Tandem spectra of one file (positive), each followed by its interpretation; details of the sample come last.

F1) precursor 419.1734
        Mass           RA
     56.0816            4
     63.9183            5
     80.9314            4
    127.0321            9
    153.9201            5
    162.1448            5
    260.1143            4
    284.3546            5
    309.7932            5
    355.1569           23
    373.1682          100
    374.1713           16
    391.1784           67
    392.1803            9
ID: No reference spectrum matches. Formula: undetermined. Neutral losses: CO to 391.1784, CH2O2 to 373.1682. Eluted at 19.7 min.

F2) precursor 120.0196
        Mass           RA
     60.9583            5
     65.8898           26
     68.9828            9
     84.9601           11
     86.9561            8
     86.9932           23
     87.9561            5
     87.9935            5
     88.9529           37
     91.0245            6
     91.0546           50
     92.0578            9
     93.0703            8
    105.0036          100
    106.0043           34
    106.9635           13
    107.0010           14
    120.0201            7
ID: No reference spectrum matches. Formula: undetermined. Eluted at 19.4 min.

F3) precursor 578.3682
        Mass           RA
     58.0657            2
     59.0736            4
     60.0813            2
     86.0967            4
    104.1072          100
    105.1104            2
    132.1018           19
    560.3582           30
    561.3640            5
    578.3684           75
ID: Ion formula probably C32H52NO8+. Eluted at 19.9 min.
Fragment ions: m/z 578.3684 C32H52NO8+ precursor; m/z 560.3582 C32H50NO7+ (H2O lost); m/z 132.1018 C6H14NO2+; m/z 104.1072 C5H14NO+; m/z 86.0967 C5H12N+

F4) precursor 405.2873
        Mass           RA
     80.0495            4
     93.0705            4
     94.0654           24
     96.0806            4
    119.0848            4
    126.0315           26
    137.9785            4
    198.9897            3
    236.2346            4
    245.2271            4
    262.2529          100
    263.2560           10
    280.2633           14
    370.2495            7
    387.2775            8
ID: Ion formula probably C20H42N2O4P+. Eluted at 19.4 min.
Ranked candidates for C20H41N2O4P [M+H]+: CCCCCCCCCC=CCCC=CC(O)C(N)COP(=O)(O)CCN (in silico): 0.13; none of these: 0.87
Fragment ions: m/z 387.2775 C20H40N2O3P+ (H2O lost); m/z 280.2633 C18H34NO+ (C2H8NO3P lost); m/z 262.2529 C18H32N+ (C2H10NO4P lost); m/z 245.2271 C18H29+ (C2H13N2O4P lost); m/z 126.0315 C2H9NO3P+; m/z 96.0806 C6H10N+; m/z 94.0654 C6H8N+; m/z 93.0705 C7H9+

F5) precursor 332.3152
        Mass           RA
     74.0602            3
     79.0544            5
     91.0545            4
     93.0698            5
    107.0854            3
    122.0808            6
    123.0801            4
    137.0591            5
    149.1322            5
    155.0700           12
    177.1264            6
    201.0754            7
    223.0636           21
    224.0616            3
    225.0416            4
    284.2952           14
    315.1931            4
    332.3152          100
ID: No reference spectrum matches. Formula: undetermined. Small ions: 122.0808 C4H12NO3+, 107.0854 C8H11+, 93.0698 C7H9+, 91.0545 C7H7+, 79.0544 C6H7+, 74.0602 C3H8NO+. Often a marker: 91.0545 (benzyl or tropylium); isomers are possible. Eluted at 20.1 min.

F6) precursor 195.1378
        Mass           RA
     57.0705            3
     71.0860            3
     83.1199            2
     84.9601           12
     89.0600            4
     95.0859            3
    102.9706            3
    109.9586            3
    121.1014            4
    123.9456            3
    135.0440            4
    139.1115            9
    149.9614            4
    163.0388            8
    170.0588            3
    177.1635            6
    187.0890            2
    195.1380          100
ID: Ion formula probably C12H19O2+. Eluted at 19.6 min.

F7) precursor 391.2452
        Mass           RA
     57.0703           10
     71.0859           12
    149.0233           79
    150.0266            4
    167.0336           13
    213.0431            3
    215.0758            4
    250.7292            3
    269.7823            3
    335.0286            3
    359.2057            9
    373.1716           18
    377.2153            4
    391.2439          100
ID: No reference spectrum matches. Formula: undetermined. Small ions: 71.0859 C5H11+, 57.0703 C4H9+. Eluted at 20.1 min.

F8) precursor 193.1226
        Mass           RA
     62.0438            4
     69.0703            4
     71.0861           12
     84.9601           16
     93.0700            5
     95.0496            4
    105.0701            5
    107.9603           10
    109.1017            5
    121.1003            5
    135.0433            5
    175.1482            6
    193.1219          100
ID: Ion C12H17O2+, likely [M+H]+ of C12H16O2; structure open. Eluted at 19.7 min.

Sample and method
Species: Pavona decussata
Acquired on: ThermoTM Q-ExactiveTM mass spectrometer
Preparation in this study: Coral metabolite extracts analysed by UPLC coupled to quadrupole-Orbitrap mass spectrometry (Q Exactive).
Run details: material: coral
Study: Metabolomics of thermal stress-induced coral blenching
